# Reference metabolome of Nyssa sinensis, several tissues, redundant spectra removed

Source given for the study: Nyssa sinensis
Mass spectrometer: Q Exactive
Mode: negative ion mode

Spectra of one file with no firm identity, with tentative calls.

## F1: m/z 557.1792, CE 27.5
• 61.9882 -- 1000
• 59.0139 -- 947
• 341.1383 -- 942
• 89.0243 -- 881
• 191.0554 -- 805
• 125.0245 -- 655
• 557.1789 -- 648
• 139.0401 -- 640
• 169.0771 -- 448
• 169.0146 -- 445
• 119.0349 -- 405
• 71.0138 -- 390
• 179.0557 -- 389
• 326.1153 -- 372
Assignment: Ion formula probably C26H34ClO11-. Confidence 0.55.
Fragment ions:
59.0139 = C2H3O2-
71.0138 = C3H3O2-
89.0243 = C3H5O3-
119.0349 = C4H7O4-
125.0245 = C6H5O3-
139.0401 = C7H7O3-
169.0146 = C7H5O5-
179.0557 = C6H11O6-
341.1383 = C14H26ClO7-
557.1789 = C26H34ClO11- (precursor)

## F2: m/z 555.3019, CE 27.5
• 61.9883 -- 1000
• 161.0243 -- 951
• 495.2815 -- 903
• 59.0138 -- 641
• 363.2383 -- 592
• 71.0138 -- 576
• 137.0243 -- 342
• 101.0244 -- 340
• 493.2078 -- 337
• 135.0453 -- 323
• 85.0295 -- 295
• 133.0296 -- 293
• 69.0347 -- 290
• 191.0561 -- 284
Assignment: Ion formula probably C25H47O13-. Confidence 0.73.
Fragment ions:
59.0138 = C2H3O2-
69.0347 = C4H5O-
71.0138 = C3H3O2-
85.0295 = C4H5O2-
101.0244 = C4H5O3-
133.0296 = C8H5O2-
135.0453 = C8H7O2-
137.0243 = C7H5O3-
161.0243 = C9H5O3-
191.0561 = C7H11O6-
363.2383 = C18H35O7- loss of C7H12O6
495.2815 = C23H43O11- loss of C2H4O2

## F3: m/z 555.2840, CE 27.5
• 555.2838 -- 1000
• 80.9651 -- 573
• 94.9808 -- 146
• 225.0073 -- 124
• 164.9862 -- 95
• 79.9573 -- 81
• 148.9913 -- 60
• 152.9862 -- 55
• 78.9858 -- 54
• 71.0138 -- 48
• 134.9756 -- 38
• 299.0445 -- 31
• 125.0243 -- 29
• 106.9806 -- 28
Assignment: Tentatively the lipid SQMG 16:0 (C25H48O11S, [M-H]-). Confidence 0.62.
Fragment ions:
71.0138 = C3H3O2-
78.9858 = CH3O2S-
80.9651 = HO3S-
94.9808 = CH3O3S-
106.9806 = C2H3O3S-
125.0243 = C6H5O3-
134.9756 = C3H3O4S-
148.9913 = C4H5O4S-
152.9862 = C3H5O5S-
164.9862 = C4H5O5S-
225.0073 = C6H9O7S-
299.0445 = C9H15O9S-
555.2838 = C25H47O11S- (precursor)

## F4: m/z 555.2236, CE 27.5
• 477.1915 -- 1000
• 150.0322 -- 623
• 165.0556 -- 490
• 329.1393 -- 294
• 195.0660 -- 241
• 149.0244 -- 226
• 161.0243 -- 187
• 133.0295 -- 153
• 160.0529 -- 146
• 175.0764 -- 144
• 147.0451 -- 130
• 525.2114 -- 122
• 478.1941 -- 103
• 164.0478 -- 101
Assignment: [M-H]- of C30H36O10; a weak lead is COc1cc(CC2COC(c3ccc(OC(CO)C(O)c4ccc(O)c(OC)c4)c(OC)c3)C2CO)ccc1O or something close to it. Confidence 0.50.
Fragment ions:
133.0295 = C8H5O2-
147.0451 = C9H7O2-
149.0244 = C8H5O3-
150.0322 = C8H6O3-•
160.0529 = C10H8O2-•
161.0243 = C9H5O3-
164.0478 = C9H8O3-•
165.0556 = C9H9O3-
175.0764 = C11H11O2-
195.0660 = C10H11O4-
329.1393 = C19H21O5-
477.1915 = C28H29O7- loss of C2H6O3
Chance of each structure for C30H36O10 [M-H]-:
COc1cc(CC2COC(c3ccc(OC(CO)C(O)c4ccc(O)c(OC)c4)c(OC)c3)C2CO)ccc1O: 0.19
COc1cc(C(O)C(CO)Oc2ccc(CC3COC(c4ccc(O)c(OC)c4)C3CO)cc2OC)ccc1O: 0.03
something else: 0.78

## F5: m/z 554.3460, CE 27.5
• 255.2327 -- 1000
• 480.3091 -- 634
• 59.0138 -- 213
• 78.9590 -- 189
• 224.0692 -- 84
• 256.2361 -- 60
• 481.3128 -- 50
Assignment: Likely the lipid LPC 16:0 (C24H50NO7P, [M+CH3COO]-). Confidence 0.76.
Fragment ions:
59.0138 = C2H3O2-
78.9590 = O3P-
224.0692 = C7H15NO5P-
255.2327 = C16H31O2-
480.3091 = C23H47NO7P- loss of C3H6O2

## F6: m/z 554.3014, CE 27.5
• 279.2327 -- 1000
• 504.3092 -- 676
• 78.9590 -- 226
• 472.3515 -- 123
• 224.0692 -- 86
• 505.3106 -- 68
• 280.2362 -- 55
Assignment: Likely the lipid LPC 18:2 (C26H50NO7P, [M+Cl]-). Confidence 0.71.
Fragment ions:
279.2327 = C18H31O2-

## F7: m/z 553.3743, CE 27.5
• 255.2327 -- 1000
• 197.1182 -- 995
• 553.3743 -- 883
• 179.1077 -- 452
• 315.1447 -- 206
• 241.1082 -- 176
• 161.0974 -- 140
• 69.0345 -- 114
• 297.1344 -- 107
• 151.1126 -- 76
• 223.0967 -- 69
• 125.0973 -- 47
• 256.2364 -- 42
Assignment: Ion formula probably C31H53O8-.
Fragment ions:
69.0345 = C4H5O-
125.0973 = C8H13O-
151.1126 = C10H15O-
161.0974 = C11H13O-
179.1077 = C11H15O2-
197.1182 = C11H17O3-
241.1082 = C12H17O5-
255.2327 = C16H31O2-
297.1344 = C15H21O6-
315.1447 = C15H23O7-
553.3743 = C31H53O8- (precursor)

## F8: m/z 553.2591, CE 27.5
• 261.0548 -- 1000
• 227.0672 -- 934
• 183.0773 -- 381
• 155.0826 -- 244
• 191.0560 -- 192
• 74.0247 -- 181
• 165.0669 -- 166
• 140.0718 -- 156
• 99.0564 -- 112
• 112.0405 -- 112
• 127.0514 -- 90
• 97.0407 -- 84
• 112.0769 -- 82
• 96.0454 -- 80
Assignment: Candidate ion formulas, none certain: C27H41N2O8S-, score 0.58. The first would be C27H42N2O8S as [M-H]-. If C27H41N2O8S-: fragment formulas: 261.0548 C9H13N2O5S-, 227.0672 C9H11N2O5-, 191.0560 C7H11O6-, 183.0773 C8H11N2O3-, 165.0669 C8H9N2O2-, 155.0826 C7H11N2O2-, 140.0718 C7H10NO2-, 127.0514 C5H7N2O2-, 112.0769 C6H10NO-, 112.0405 C5H6NO2-, 99.0564 C4H7N2O-, 97.0407 C4H5N2O-, 96.0454 C5H6NO-, 74.0247 C2H4NO2-.

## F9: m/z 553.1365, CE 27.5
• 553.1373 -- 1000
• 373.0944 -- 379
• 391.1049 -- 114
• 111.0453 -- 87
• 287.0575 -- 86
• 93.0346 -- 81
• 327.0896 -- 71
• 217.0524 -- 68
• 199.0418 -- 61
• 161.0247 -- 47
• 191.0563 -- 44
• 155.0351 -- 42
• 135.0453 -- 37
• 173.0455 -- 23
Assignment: Low-mass fragments fit 111.0453 C6H7O2-, 93.0346 C6H5O-.

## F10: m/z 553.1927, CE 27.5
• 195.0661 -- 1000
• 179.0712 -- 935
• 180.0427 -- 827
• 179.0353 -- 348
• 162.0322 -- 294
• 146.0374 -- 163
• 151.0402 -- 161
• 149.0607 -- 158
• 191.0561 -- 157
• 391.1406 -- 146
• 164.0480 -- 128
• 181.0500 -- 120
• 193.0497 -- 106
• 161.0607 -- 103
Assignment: [M-H]- of C26H34O13; a weak lead is COc1cc(C(O)C(CO)Oc2c(OC)cc(C=CCO)cc2OC2OC(CO)C(O)C(O)C2O)ccc1O or something close to it. Confidence 0.50.
Fragment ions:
146.0374 = C9H6O2-•
149.0607 = C9H9O2-
151.0402 = C8H7O3-
161.0607 = C10H9O2-
162.0322 = C9H6O3-•
164.0480 = C9H8O3-•
179.0353 = C9H7O4-
179.0712 = C10H11O3-
180.0427 = C9H8O4-•
191.0561 = C7H11O6-
195.0661 = C10H11O4-
391.1406 = C20H23O8- loss of C6H10O5

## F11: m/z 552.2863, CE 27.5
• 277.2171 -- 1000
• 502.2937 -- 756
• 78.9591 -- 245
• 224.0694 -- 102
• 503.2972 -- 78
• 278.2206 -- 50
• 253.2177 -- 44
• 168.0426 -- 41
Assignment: Tentatively the lipid LPC 18:3 (C26H48NO7P, [M+Cl]-). Confidence 0.60.
Fragment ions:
168.0426 = C4H11NO4P-
253.2177 = C16H29O2-
277.2171 = C18H29O2-

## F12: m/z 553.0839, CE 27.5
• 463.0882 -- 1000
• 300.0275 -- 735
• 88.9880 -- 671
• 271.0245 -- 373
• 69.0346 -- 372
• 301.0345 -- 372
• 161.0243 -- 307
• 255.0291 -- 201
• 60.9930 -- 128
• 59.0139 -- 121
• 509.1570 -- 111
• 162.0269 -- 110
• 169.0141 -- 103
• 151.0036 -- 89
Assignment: Ion formula probably C23H21O16-. Confidence 0.73.
Fragment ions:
59.0139 = C2H3O2-
60.9930 = CHO3-
69.0346 = C4H5O-
88.9880 = C2HO4-
161.0243 = C9H5O3-
169.0141 = C7H5O5-
300.0275 = C15H8O7-•
463.0882 = C21H19O12- loss of C2H2O4

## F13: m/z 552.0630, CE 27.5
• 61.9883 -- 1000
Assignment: Candidate ion formulas, none certain: C14H24N3O16P2-, score 0.38.

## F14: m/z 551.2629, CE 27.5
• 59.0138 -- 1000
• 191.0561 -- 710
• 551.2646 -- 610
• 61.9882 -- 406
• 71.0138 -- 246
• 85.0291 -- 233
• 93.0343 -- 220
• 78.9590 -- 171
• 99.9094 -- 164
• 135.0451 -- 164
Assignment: Low-mass fragments fit 85.0291 C4H5O2-, 71.0138 C3H3O2-, 59.0138 C2H3O2-.

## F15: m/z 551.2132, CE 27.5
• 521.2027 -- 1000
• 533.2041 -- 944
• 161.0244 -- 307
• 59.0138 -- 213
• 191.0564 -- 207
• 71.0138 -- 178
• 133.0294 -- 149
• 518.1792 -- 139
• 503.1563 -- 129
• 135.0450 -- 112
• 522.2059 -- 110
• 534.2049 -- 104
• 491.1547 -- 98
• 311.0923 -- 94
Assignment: [M-H]- of C27H36O12; a weak lead is COc1cc(C2Oc3c(OC)cc(CCCOC4OC(CO)C(O)C(O)C4O)cc3C2CO)cc(OC)c1O or something close to it. Confidence 0.50.
Fragment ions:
59.0138 = C2H3O2-
71.0138 = C3H3O2-
133.0294 = C8H5O2-
135.0450 = C8H7O2-
161.0244 = C9H5O3-
191.0564 = C7H11O6-
311.0923 = C18H15O5-
503.1563 = C25H27O11- loss of C2H8O
518.1792 = C26H30O11-•
521.2027 = C26H33O11- loss of CH2O
533.2041 = C27H33O11- loss of H2O
Chance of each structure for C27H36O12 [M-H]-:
COc1cc(C2Oc3c(OC)cc(CCCOC4OC(CO)C(O)C(O)C4O)cc3C2CO)cc(OC)c1O: 0.26
something else: 0.74

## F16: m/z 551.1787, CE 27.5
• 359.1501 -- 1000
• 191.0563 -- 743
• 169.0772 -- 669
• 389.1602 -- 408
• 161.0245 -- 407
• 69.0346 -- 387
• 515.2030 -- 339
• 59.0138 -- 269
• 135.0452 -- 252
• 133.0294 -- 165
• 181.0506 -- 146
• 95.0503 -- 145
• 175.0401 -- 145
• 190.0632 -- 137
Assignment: Candidate ion formulas, none certain: C27H27N4O9-, score 0.13. Losses from the precursor: HCl to 515.2030. Low-mass fragments fit 95.0503 C6H7O-, 69.0346 C4H5O-, 59.0138 C2H3O2-.

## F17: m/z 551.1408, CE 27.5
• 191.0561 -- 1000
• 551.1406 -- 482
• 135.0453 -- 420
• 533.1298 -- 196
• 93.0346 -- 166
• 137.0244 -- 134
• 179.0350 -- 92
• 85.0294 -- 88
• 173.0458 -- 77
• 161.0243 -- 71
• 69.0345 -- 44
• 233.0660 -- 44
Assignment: Losses from the precursor: H2O to 533.1298. Low-mass fragments fit 93.0346 C6H5O-, 85.0294 C4H5O2-.

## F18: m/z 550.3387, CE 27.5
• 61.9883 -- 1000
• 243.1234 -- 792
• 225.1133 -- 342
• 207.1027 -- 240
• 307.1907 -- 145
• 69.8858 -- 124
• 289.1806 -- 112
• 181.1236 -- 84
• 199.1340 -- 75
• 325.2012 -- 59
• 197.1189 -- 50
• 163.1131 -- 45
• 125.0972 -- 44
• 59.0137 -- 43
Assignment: Ion formula probably C30H48NO8-. Confidence 0.61.
Fragment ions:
59.0137 = C2H3O2-
125.0972 = C8H13O-
163.1131 = C11H15O-
181.1236 = C11H17O2-
197.1189 = C11H17O3-
199.1340 = C11H19O3-
207.1027 = C12H15O3-
225.1133 = C12H17O4-
243.1234 = C12H19O5-
289.1806 = C18H25O3-

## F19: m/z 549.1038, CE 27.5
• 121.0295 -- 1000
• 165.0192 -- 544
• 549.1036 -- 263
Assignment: [M-H]- of C28H22O12; a weak lead is O=C(O)c1ccc(C(=O)OCCOC(=O)c2ccc(C(=O)OCCOC(=O)c3ccc(C(=O)O)cc3)cc2)cc1 or something close to it. Confidence 0.50.
Fragment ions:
121.0295 = C7H5O2-
165.0192 = C8H5O4-
549.1036 = C28H21O12- (precursor)
Chance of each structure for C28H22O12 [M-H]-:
O=C(O)c1ccc(C(=O)OCCOC(=O)c2ccc(C(=O)OCCOC(=O)c3ccc(C(=O)O)cc3)cc2)cc1: 0.38
something else: 0.62

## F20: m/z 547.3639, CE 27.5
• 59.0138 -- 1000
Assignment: Ion formula probably C32H51O7-. Confidence 0.72.
Fragment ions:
59.0138 = C2H3O2-

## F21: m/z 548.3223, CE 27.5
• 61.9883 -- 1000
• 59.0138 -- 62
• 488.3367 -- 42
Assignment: Ion formula probably C30H46NO8-. Confidence 0.82.
Fragment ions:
59.0138 = C2H3O2-

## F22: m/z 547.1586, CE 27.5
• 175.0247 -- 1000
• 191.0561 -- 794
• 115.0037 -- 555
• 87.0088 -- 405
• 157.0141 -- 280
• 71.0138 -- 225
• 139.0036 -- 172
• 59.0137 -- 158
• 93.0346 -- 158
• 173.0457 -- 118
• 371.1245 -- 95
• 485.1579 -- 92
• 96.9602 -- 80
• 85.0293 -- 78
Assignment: Ion formula probably C25H27N2O12-. Confidence 0.71.
Fragment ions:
59.0137 = C2H3O2-
71.0138 = C3H3O2-
85.0293 = C4H5O2-
87.0088 = C3H3O3-
93.0346 = C6H5O-
115.0037 = C4H3O4-
157.0141 = C6H5O5-
173.0457 = C7H9O5-
175.0247 = C6H7O6-
191.0561 = C7H11O6-
371.1245 = C19H19N2O6- loss of C6H8O6
485.1579 = C24H25N2O9- loss of CH2O3

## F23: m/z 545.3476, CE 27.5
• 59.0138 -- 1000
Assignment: Ion formula probably C32H49O7-. Confidence 0.85.
Fragment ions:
59.0138 = C2H3O2-

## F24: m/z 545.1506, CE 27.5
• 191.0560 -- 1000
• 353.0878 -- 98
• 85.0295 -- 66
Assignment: Ion formula probably C23H29O15-. Confidence 0.60.
Fragment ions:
85.0295 = C4H5O2-
191.0560 = C7H11O6-
353.0878 = C16H17O9- loss of C7H12O6

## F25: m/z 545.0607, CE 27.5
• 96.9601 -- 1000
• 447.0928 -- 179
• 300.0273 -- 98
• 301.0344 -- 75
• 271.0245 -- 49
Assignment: Reads as inorganic or metal-containing ion. Confidence 0.80.

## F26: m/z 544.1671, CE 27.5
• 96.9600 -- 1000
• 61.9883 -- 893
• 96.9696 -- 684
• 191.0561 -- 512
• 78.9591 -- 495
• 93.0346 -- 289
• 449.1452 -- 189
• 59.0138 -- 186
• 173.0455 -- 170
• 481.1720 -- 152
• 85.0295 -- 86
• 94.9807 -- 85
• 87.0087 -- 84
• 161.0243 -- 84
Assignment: Low-mass fragments fit 93.0346 C6H5O-, 87.0087 C3H3O3-, 85.0295 C4H5O2-, 59.0138 C2H3O2-.

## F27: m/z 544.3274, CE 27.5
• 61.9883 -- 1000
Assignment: Ion formula probably C31H46NO7-. Confidence 0.74.

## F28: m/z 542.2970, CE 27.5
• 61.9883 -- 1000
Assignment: Candidate ion formulas, none certain: C27H44NO10-, score 0.72.

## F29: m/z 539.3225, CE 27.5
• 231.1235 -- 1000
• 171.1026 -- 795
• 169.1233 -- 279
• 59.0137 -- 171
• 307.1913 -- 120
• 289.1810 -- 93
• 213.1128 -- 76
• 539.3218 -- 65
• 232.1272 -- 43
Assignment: Ion formula probably C29H47O9-. Confidence 0.79.
Fragment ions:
59.0137 = C2H3O2-
169.1233 = C10H17O2-
171.1026 = C9H15O3-
213.1128 = C11H17O4-
231.1235 = C11H19O5-
289.1810 = C18H25O3-
307.1913 = C18H27O4-
539.3218 = C29H47O9- (precursor)
